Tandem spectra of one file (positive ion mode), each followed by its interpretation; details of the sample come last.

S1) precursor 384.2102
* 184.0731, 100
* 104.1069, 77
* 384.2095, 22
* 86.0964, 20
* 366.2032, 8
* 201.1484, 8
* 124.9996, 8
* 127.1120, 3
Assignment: By mass alone: 104.1069 C5H14NO+, 86.0964 C5H12N+. Ranked ion formulas (unconfirmed): C18H30N3O6+, score 0.23. It comes off at 211 s.

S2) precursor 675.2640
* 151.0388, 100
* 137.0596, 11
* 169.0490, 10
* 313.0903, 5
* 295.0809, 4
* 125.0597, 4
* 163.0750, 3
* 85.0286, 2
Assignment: [M+H]+ of C34H42O14; a weak lead is COc1cc(CC(CO)C(CO)Cc2ccc(OC3OC(COC(=O)c4ccc(O)c(OC)c4)C(O)C(O)C3O)c(OC)c2)ccc1O or something close to it. Class: Lignan glycosides. Confidence 0.52. It comes off at 213 s.
Annotated peaks: 313.0903: C14H17O8+ | 295.0809: C14H15O7+ | 169.0490: C8H9O4+ | 151.0388: C8H7O3+ | 137.0596: C8H9O2+
Chance of each structure for C34H42O14 [M+H]+: COc1cc(CC(CO)C(CO)Cc2ccc(OC3OC(COC(=O)c4ccc(O)c(OC)c4)C(O)C(O)C3O)c(OC)c2)ccc1O, p=41% | none of these, p=59%

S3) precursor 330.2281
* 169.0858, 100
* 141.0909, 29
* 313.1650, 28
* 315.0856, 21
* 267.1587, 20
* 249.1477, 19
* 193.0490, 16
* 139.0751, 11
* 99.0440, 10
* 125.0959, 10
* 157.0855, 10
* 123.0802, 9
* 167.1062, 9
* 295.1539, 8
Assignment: Ion C17H32NO5+, likely [M+NH4]+ of C17H28O5; structure open. Confidence 0.76. It comes off at 216 s.
Annotated peaks: 267.1587: C15H23O4+ (loss of C2H9NO) | 249.1477: C15H21O3+ (loss of C2H11NO2) | 169.0858: C9H13O3+ | 167.1062: C10H15O2+ | 157.0855: C8H13O3+ | 141.0909: C8H13O2+ | 139.0751: C8H11O2+ | 99.0440: C5H7O2+

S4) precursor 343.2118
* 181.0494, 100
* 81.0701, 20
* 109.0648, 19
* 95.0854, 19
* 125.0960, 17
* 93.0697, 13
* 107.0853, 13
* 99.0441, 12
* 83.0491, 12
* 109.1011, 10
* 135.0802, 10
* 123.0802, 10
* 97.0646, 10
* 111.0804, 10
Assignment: Best ion formula, uncertain: C18H31O6+. Confidence 0.81. It comes off at 217 s.
Annotated peaks: 181.0494: C9H9O4+ | 111.0804: C7H11O+ | 109.1011: C8H13+ | 109.0648: C7H9O+ | 107.0853: C8H11+ | 99.0441: C5H7O2+ | 97.0646: C6H9O+ | 95.0854: C7H11+ | 93.0697: C7H9+ | 83.0491: C5H7O+ | 81.0701: C6H9+

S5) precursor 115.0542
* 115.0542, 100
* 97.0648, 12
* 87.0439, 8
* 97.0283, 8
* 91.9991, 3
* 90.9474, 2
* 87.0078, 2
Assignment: No annotation. It comes off at 217 s.

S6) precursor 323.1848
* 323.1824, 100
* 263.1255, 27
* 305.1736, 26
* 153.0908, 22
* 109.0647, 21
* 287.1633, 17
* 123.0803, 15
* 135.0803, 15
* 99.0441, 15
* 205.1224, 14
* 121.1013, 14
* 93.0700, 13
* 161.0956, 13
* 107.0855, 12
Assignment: Precursor loses H2O to 305.1736, 2 H2O to 287.1633. By mass alone: 107.0855 C8H11+, 99.0441 C5H7O2+, 93.0700 C7H9+. It comes off at 218 s.

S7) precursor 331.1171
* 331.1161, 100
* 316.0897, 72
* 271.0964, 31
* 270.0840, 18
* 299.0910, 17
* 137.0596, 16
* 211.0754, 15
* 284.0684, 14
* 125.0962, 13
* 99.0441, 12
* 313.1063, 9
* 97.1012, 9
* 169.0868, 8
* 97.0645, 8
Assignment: Ion C18H19O6+, likely [M+H]+ of C18H18O6; structure open. Confidence 0.78. It comes off at 218 s.
Annotated peaks: 331.1161: C18H19O6+ (precursor) | 313.1063: C18H17O5+ (loss of H2O) | 299.0910: C17H15O5+ (loss of CH4O) | 284.0684: C16H12O5+• | 271.0964: C16H15O4+ (loss of C2H4O2) | 211.0754: C14H11O2+ | 137.0596: C8H9O2+ | 99.0441: C5H7O2+ | 97.1012: C7H13+ | 97.0645: C6H9O+

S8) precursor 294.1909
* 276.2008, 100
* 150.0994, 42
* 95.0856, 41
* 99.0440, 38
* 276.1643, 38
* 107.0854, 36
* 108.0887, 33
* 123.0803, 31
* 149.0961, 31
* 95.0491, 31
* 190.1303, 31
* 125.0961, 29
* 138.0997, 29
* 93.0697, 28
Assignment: Ion C13H28NO6+, likely [M+NH4]+ of C13H24O6; structure open. A better scan would help confirm this. Confidence 0.73. It comes off at 219 s.
Annotated peaks: 149.0961: C10H13O+ | 107.0854: C8H11+ | 99.0440: C5H7O2+ | 95.0856: C7H11+ | 95.0491: C6H7O+ | 93.0697: C7H9+

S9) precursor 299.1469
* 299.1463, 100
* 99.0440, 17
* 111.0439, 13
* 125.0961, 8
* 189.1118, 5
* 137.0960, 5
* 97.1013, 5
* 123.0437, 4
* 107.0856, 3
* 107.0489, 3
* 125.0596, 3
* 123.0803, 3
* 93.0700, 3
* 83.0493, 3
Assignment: By mass alone: 107.0856 C8H11+, 97.1013 C7H13+, 93.0700 C7H9+, 83.0493 C5H7O+. Ranked ion formulas (unconfirmed): C15H23O6+, score 0.42. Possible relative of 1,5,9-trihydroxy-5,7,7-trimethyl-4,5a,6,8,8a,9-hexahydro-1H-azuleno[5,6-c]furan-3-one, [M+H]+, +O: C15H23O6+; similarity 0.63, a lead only. It comes off at 219 s.

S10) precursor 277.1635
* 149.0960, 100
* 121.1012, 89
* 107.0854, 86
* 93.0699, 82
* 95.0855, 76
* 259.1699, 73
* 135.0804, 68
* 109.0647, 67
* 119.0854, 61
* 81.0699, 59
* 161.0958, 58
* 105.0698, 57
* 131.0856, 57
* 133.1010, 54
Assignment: Best ion formula, uncertain: C13H25O6+. Another ion of the same compound would help confirm this. Confidence 0.81. It comes off at 220 s.
Annotated peaks: 161.0958: C11H13O+ | 149.0960: C10H13O+ | 133.1010: C10H13+ | 131.0856: C10H11+ | 119.0854: C9H11+ | 109.0647: C7H9O+ | 107.0854: C8H11+ | 105.0698: C8H9+ | 95.0855: C7H11+ | 93.0699: C7H9+ | 81.0699: C6H9+

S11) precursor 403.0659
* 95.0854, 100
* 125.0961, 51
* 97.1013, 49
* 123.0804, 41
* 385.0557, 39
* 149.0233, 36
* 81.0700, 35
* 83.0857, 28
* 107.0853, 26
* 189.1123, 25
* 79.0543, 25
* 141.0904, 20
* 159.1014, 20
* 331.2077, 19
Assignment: Best ion formula, uncertain: C19H15O10+. Another ion of the same compound would help confirm this. It comes off at 221 s.

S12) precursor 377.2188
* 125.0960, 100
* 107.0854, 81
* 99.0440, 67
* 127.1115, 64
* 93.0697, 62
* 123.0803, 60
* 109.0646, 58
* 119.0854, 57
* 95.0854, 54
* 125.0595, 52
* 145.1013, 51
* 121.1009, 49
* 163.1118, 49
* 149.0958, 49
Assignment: By mass alone: 163.1118 C11H15O+, 145.1013 C11H13+, 119.0854 C9H11+, 107.0854 C8H11+, 95.0854 C7H11+, 93.0697 C7H9+. Ranked ion formulas (unconfirmed): C18H33O8+, score 0.23. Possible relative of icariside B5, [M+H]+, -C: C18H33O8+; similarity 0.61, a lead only. It comes off at 222 s.

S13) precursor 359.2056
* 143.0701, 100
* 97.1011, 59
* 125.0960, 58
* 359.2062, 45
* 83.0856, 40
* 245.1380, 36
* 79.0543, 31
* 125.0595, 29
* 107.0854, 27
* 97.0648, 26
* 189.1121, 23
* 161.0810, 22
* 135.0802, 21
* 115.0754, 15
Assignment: Ion C18H31O7+, likely [M+H]+ of C18H30O7; structure open. Confidence 0.82. It comes off at 222 s.
Annotated peaks: 359.2062: C18H31O7+ (precursor) | 245.1380: C12H21O5+ | 189.1121: C9H17O4+ | 161.0810: C7H13O4+ | 143.0701: C7H11O3+ | 125.0595: C7H9O2+ | 115.0754: C6H11O2+ | 107.0854: C8H11+ | 97.1011: C7H13+ | 97.0648: C6H9O+ | 83.0856: C6H11+ | 79.0543: C6H7+
Chance of each structure for C18H30O7 [M+H]+: 9-[(8-carboxyoctanoyl)oxy]-9-oxononanoic acid, O=C(O)CCCCCCCC(=O)OC(=O)CCCCCCCC(=O)O, p=13% | none of these, p=87%

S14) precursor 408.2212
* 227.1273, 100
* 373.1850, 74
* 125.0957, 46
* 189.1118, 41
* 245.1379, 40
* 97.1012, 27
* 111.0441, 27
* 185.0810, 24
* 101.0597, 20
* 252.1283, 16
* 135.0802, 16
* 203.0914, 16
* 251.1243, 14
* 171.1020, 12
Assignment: Best ion formula, uncertain: C18H34NO9+. It comes off at 223 s.
Annotated peaks: 373.1850: C18H29O8+ (loss of H2O + NH3) | 245.1379: C12H21O5+ | 227.1273: C12H19O4+ | 203.0914: C9H15O5+ | 189.1118: C9H17O4+ | 185.0810: C9H13O4+ | 171.1020: C9H15O3+ | 111.0441: C6H7O2+ | 101.0597: C5H9O2+ | 97.1012: C7H13+

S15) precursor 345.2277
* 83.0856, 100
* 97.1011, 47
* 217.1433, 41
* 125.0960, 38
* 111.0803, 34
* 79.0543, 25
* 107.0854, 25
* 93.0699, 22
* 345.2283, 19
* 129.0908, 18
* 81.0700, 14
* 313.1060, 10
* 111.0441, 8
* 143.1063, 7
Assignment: Best ion formula, uncertain: C18H33O6+. It comes off at 224 s.
Annotated peaks: 345.2283: C18H33O6+ (precursor) | 217.1433: C11H21O4+ | 143.1063: C8H15O2+ | 129.0908: C7H13O2+ | 111.0803: C7H11O+ | 111.0441: C6H7O2+ | 107.0854: C8H11+ | 97.1011: C7H13+ | 93.0699: C7H9+ | 83.0856: C6H11+ | 81.0700: C6H9+ | 79.0543: C6H7+

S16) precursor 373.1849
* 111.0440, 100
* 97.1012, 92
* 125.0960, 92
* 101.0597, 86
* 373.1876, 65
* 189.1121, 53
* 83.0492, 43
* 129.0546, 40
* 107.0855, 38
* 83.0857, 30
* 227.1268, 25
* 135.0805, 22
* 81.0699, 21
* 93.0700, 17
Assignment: Best ion formula, uncertain: C18H29O8+. Another ion of the same compound would help confirm this. Confidence 0.80. It comes off at 224 s.
Annotated peaks: 373.1876: C18H29O8+ (precursor) | 227.1268: C12H19O4+ | 189.1121: C9H17O4+ | 129.0546: C6H9O3+ | 111.0440: C6H7O2+ | 107.0855: C8H11+ | 101.0597: C5H9O2+ | 97.1012: C7H13+ | 93.0700: C7H9+ | 83.0857: C6H11+ | 83.0492: C5H7O+ | 81.0699: C6H9+

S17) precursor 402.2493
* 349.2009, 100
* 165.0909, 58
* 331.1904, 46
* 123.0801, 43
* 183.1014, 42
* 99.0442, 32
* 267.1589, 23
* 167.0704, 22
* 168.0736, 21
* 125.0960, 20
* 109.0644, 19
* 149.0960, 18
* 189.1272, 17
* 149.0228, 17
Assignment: Ion C20H36NO7+, likely [M+NH4]+ of C20H32O7; structure open. Confidence 0.76. It comes off at 227 s.
Annotated peaks: 349.2009: C20H29O5+ (loss of 2 H2O + NH3) | 331.1904: C20H27O4+ (loss of H9NO3) | 267.1589: C15H23O4+ | 189.1272: C13H17O+ | 183.1014: C10H15O3+ | 167.0704: C9H11O3+ | 165.0909: C10H13O2+ | 149.0960: C10H13O+ | 149.0228: C8H5O3+ | 109.0644: C7H9O+ | 99.0442: C5H7O2+

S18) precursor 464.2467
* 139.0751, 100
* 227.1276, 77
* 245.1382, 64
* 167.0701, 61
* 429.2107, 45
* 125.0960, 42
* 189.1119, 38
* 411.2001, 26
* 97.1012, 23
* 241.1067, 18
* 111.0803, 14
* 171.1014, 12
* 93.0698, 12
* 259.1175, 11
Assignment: Best ion formula, uncertain: C21H38NO10+. It comes off at 227 s.
Annotated peaks: 429.2107: C21H33O9+ (loss of H2O + NH3) | 411.2001: C21H31O8+ (loss of 2 H2O + NH3) | 259.1175: C12H19O6+ | 245.1382: C12H21O5+ | 241.1067: C12H17O5+ | 227.1276: C12H19O4+ | 189.1119: C9H17O4+ | 171.1014: C9H15O3+ | 167.0701: C9H11O3+ | 139.0751: C8H11O2+ | 111.0803: C7H11O+ | 97.1012: C7H13+ | 93.0698: C7H9+

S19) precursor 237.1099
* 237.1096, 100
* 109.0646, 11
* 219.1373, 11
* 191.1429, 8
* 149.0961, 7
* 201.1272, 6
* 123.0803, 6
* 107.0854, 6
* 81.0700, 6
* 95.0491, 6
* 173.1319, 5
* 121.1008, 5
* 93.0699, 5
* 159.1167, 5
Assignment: Ion C11H18NaO4+, likely [M+Na]+ of C11H18O4; structure open. Confidence 0.81. It comes off at 228 s.
Annotated peaks: 237.1096: C11H18NaO4+ (precursor) | 149.0961: C10H13O+ (loss of CH5NaO3) | 109.0646: C7H9O+ | 107.0854: C8H11+ | 95.0491: C6H7O+ | 93.0699: C7H9+ | 81.0700: C6H9+

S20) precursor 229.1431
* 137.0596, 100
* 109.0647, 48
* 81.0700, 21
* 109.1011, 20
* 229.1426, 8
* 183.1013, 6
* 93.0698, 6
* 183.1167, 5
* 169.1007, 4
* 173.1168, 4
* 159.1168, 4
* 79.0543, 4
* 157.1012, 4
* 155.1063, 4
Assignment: Ion C12H21O4+, likely [M+H]+ of C12H20O4; structure open. Much of the strong signal is not assigned to this ion. It comes off at 229 s.

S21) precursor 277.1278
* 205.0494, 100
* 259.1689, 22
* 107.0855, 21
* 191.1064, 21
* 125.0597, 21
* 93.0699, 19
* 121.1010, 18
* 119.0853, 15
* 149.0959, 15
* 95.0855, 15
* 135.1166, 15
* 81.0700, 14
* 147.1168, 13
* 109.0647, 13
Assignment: The ion is C12H21O7+. A better scan would help confirm this. Confidence 0.98. It comes off at 230 s.
Annotated peaks: 149.0959: C10H13O+ | 147.1168: C11H15+ | 135.1166: C10H15+ | 125.0597: C7H9O2+ | 119.0853: C9H11+ | 109.0647: C7H9O+ | 107.0855: C8H11+ | 95.0855: C7H11+ | 93.0699: C7H9+ | 81.0700: C6H9+

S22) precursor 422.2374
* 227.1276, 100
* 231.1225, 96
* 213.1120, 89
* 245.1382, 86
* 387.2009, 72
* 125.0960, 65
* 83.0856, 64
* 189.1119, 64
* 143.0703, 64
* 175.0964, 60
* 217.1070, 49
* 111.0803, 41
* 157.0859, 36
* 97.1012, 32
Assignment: Best ion formula, uncertain: C19H36NO9+. It comes off at 230 s.
Annotated peaks: 387.2009: C19H31O8+ (loss of H2O + NH3) | 245.1382: C12H21O5+ | 231.1225: C11H19O5+ | 227.1276: C12H19O4+ | 217.1070: C10H17O5+ | 213.1120: C11H17O4+ | 189.1119: C9H17O4+ | 175.0964: C8H15O4+ | 157.0859: C8H13O3+ | 143.0703: C7H11O3+ | 111.0803: C7H11O+ | 97.1012: C7H13+ | 83.0856: C6H11+

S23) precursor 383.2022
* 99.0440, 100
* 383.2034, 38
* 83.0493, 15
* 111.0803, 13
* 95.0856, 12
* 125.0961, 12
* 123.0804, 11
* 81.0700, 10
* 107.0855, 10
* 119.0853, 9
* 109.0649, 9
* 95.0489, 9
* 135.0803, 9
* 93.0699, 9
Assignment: Best ion formula, uncertain: C18H32NaO7+. Another ion of the same compound would help confirm this. Confidence 0.76. It comes off at 231 s.
Annotated peaks: 383.2034: C18H32NaO7+ (precursor) | 119.0853: C9H11+ | 111.0803: C7H11O+ | 109.0649: C7H9O+ | 107.0855: C8H11+ | 99.0440: C5H7O2+ | 95.0856: C7H11+ | 95.0489: C6H7O+ | 93.0699: C7H9+ | 83.0493: C5H7O+ | 81.0700: C6H9+

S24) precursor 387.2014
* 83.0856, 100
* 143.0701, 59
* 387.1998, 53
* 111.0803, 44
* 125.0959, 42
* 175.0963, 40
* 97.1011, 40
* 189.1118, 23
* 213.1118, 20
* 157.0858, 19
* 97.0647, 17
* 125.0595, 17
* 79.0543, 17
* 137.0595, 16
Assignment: Ion C19H31O8+, likely [M+H]+ of C19H30O8; structure open. Confidence 0.78. It comes off at 232 s.
Annotated peaks: 387.1998: C19H31O8+ (precursor) | 213.1118: C11H17O4+ | 189.1118: C9H17O4+ | 175.0963: C8H15O4+ | 157.0858: C8H13O3+ | 143.0701: C7H11O3+ | 137.0595: C8H9O2+ | 125.0595: C7H9O2+ | 111.0803: C7H11O+ | 97.1011: C7H13+ | 97.0647: C6H9O+ | 83.0856: C6H11+ | 79.0543: C6H7+

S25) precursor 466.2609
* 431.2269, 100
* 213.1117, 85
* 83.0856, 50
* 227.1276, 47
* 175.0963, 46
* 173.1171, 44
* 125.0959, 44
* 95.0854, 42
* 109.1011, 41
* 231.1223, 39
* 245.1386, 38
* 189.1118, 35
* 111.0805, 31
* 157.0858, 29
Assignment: Best ion formula, uncertain: C21H40NO10+. It comes off at 233 s.
Annotated peaks: 431.2269: C21H35O9+ (loss of H2O + NH3) | 245.1386: C12H21O5+ | 231.1223: C11H19O5+ | 227.1276: C12H19O4+ | 213.1117: C11H17O4+ | 189.1118: C9H17O4+ | 175.0963: C8H15O4+ | 173.1171: C9H17O3+ | 157.0858: C8H13O3+ | 111.0805: C7H11O+ | 109.1011: C8H13+ | 95.0854: C7H11+ | 83.0856: C6H11+

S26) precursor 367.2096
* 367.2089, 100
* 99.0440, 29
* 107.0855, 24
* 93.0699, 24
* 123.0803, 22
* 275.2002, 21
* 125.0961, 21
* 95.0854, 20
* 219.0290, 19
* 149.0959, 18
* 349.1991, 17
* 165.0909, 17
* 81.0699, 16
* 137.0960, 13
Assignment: Best ion formula, uncertain: C20H31O6+. A better scan would help confirm this. Confidence 0.84. It comes off at 233 s.
Annotated peaks: 367.2089: C20H31O6+ (precursor) | 349.1991: C20H29O5+ (loss of H2O) | 275.2002: C18H27O2+ (loss of C2H4O4) | 165.0909: C10H13O2+ | 149.0959: C10H13O+ | 137.0960: C9H13O+ | 107.0855: C8H11+ | 99.0440: C5H7O2+ | 95.0854: C7H11+ | 93.0699: C7H9+ | 81.0699: C6H9+

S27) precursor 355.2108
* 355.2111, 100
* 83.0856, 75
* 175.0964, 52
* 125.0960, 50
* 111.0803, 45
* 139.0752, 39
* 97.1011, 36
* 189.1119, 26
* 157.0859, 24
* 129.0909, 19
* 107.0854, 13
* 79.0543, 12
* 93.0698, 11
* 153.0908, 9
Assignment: Best ion formula, uncertain: C19H31O6+. Confidence 0.88. It comes off at 235 s.
Annotated peaks: 355.2111: C19H31O6+ (precursor) | 189.1119: C9H17O4+ | 175.0964: C8H15O4+ | 157.0859: C8H13O3+ | 153.0908: C9H13O2+ | 139.0752: C8H11O2+ | 129.0909: C7H13O2+ | 111.0803: C7H11O+ | 107.0854: C8H11+ | 97.1011: C7H13+ | 93.0698: C7H9+ | 83.0856: C6H11+ | 79.0543: C6H7+

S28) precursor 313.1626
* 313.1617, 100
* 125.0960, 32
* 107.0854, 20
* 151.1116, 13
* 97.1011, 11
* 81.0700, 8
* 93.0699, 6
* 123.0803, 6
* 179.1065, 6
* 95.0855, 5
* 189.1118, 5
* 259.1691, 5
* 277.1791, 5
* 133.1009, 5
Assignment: Best ion formula, uncertain: C14H26NaO6+. Another ion of the same compound would help confirm this. Confidence 0.60. It comes off at 236 s.
Annotated peaks: 313.1617: C14H26NaO6+ (precursor) | 189.1118: C9H17O4+ | 179.1065: C11H15O2+ | 151.1116: C10H15O+ | 133.1009: C10H13+ | 107.0854: C8H11+ | 97.1011: C7H13+ | 95.0855: C7H11+ | 93.0699: C7H9+ | 81.0700: C6H9+

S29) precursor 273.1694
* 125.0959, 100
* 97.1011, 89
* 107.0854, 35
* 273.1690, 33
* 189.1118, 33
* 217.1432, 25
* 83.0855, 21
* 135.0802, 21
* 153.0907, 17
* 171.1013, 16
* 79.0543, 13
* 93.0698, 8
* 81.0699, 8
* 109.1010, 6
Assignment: Ion C14H25O5+, likely [M+H]+ of C14H24O5; structure open. Confidence 0.84. It comes off at 236 s.
Annotated peaks: 273.1690: C14H25O5+ (precursor) | 217.1432: C11H21O4+ (loss of C3H4O) | 189.1118: C9H17O4+ (loss of C5H8O) | 171.1013: C9H15O3+ | 153.0907: C9H13O2+ | 109.1010: C8H13+ | 107.0854: C8H11+ | 97.1011: C7H13+ | 93.0698: C7H9+ | 83.0855: C6H11+ | 81.0699: C6H9+ | 79.0543: C6H7+

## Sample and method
Species named by the depositors: Homo sapiens
Acquired on: Q Exactive
Sample: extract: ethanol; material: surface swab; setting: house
Title: Homechem LCMS data
